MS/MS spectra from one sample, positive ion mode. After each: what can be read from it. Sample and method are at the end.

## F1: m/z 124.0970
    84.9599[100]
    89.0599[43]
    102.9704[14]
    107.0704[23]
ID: Ion formula C4H14NO3+; adduct and structure open. Much of the strong signal is not assigned to this ion. RT = 19 s

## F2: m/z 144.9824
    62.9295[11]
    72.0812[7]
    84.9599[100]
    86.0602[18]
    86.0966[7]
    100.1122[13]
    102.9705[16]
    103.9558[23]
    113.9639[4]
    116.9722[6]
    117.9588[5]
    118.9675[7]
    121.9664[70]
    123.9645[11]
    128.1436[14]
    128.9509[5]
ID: Reads as inorganic or metal-containing ion. Estimated probability 0.80. RT = 20 s

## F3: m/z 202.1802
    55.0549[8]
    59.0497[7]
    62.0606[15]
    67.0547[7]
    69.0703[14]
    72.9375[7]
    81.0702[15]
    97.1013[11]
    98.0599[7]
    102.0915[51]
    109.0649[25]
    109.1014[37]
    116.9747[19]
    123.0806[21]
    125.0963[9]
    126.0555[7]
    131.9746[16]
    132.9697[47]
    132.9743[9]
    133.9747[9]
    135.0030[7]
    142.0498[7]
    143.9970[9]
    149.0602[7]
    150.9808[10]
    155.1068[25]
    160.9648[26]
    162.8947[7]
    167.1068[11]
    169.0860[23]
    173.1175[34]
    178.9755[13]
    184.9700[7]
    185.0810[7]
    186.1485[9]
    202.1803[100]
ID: Ion formula probably C11H24NO2+. RT = 20 s

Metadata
Instrument: Q Exactive
Method: C18 positive mode DDA Q Exactive
Run type: blank
Title: Maternal Infant Mouse Antibiotics
